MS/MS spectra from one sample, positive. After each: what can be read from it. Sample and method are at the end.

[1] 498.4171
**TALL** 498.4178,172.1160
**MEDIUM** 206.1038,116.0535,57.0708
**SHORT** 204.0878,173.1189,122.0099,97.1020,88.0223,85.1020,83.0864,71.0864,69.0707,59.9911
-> Fragments with one fitting formula: 83.0864 C6H11+, 69.0707 C5H9+, 57.0708 C4H9+. No formula scored well. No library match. Observed at 2520 s.

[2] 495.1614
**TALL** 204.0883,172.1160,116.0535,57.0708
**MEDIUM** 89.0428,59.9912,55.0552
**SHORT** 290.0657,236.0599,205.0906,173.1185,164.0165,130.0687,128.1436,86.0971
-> Fragments with one fitting formula: 57.0708 C4H9+, 55.0552 C4H7+. No formula scored well. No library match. Observed at 2520 s.

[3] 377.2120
**TALL** 172.1160 [C9H18NS+],116.0535 [C5H10NS+],57.0708 [C4H9+]
**MEDIUM** 59.9911 [CH2NS+]
**SHORT** 70.0692
-> Best ion formula, uncertain: C18H37N2S3+. (p = 0.67). Observed at 2520 s.
Candidates for C18H36N2S3 [M+H]+, with the chance of each: dibutylcarbamothioyl N,N-dibutylcarbamodithioate, CCCCN(CCCC)C(=S)SC(=S)N(CCCC)CCCC, p=0.30; CC(C)CN(CC(C)C)C(=S)SC(=S)N(CC(C)C)CC(C)C, p=0.13; other, p=0.57

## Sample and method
Study design: MetFish uses in situ chemical derivatization and extraction to profile exo-metabolites in hypersaline samples. Fluids from a hydraulically fractured well were sampled at several time points and derivatized for carbonyl, carboxylic acid or hydroxyl groups.
Method: hydroxyl derivatization
Run type: blank
Title: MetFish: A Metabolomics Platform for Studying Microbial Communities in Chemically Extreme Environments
